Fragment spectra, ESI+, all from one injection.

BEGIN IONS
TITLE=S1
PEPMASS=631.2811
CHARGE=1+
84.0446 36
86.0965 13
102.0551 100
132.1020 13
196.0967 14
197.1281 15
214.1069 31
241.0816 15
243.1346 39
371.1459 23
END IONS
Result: C27H43N4O13+; most likely C27H42N4O13 as [M+H]+. No structure assigned. Class: Carboxylic acids and derivatives. Observed at 189 s.
Ranked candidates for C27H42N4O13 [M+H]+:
  CC(C)CC(NC(=O)C(CCC(=O)O)NC(=O)C(CCC(=O)O)NC(=O)C(CC(C)C)NC(=O)C(=O)CCC(=O)O)C(=O)O (in silico) (0.10)
  CCC(C)C(NC(=O)C(CCC(=O)O)NC(=O)C(CCC(=O)O)NC(=O)C(CC(C)C)NC(=O)C(=O)CCC(=O)O)C(=O)O (in silico) (0.03)
  something else (0.87)
Fragment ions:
  371.1459 = C16H23N2O8+
  243.1346 = C11H19N2O4+
  241.0816 = C10H13N2O5+
  214.1069 = C10H16NO4+
  197.1281 = C10H17N2O2+
  196.0967 = C10H14NO3+
  132.1020 = C6H14NO2+
  102.0551 = C4H8NO2+
  86.0965 = C5H12N+
  84.0446 = C4H6NO+

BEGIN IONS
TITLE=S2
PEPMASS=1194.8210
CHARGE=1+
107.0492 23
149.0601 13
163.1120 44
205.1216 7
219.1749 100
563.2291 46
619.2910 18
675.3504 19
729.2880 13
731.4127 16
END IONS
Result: [M+NH4]+ of C73H108O12, probably Antioxidant 1010, CC(C)(C)c1cc(CCC(=O)OCC(COC(=O)CCc2cc(C(C)(C)C)c(O)c(C(C)(C)C)c2)(COC(=O)CCc2cc(C(C)(C)C)c(O)c(C(C)(C)C)c2)COC(=O)CCc2cc(C(C)(C)C)c(O)c(C(C)(C)C)c2)cc(C(C)(C)C)c1O. Observed at 400 s.
Ranked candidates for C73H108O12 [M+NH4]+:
  Antioxidant 1010, CC(C)(C)c1cc(CCC(=O)OCC(COC(=O)CCc2cc(C(C)(C)C)c(O)c(C(C)(C)C)c2)(COC(=O)CCc2cc(C(C)(C)C)c(O)c(C(C)(C)C)c2)COC(=O)CCc2cc(C(C)(C)C)c(O)c(C(C)(C)C)c2)cc(C(C)(C)C)c1O (0.85)
  something else (0.15)
Fragment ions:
  731.4127 = C44H59O9+
  729.2880 = C41H45O12+
  675.3504 = C40H51O9+
  219.1749 = C15H23O+ (piece *Cc1cc(C(C)(C)C)c(O)c(C(C)(C)C)c1)
  205.1216 = C13H17O2+
  163.1120 = C11H15O+
  149.0601 = C9H9O2+
  107.0492 = C7H7O+ hydroxybenzyl

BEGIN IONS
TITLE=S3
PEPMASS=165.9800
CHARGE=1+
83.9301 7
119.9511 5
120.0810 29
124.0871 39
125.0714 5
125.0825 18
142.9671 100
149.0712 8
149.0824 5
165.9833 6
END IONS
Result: Probably not a sample metabolite as such: iron adduct ion, FeC3H7N2ONa+. Observed at 465 s.

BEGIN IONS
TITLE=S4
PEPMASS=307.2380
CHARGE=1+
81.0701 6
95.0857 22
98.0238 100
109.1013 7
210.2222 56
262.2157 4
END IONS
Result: Ranked ion formulas (unconfirmed): C18H31N2O2+ 0.86. The first would be C18H30N2O2 as [M+H]+. Assuming C18H31N2O2+: fragment formulas: 262.2157 C17H28NO+, 210.2222 C14H28N+, 109.1013 C8H13+, 98.0238 C4H4NO2+, 95.0857 C7H11+, 81.0701 C6H9+. Observed at 328 s.

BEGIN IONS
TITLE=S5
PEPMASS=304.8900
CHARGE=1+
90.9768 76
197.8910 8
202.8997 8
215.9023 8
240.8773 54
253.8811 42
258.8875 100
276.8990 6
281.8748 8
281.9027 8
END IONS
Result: Reads as inorganic or metal-containing ion. Observed at 464 s.

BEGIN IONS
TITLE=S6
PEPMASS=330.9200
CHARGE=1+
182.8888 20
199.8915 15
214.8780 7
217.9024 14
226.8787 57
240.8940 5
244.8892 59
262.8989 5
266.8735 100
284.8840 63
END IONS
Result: Reads as inorganic or metal-containing ion. Observed at 465 s.

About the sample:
The study covers: Pseudomonas, Bacillus
Instrument: Q Exactive
Run details: medium: LB agar; time: 48 h
Title: Pseud Bac timecourse 2
Repository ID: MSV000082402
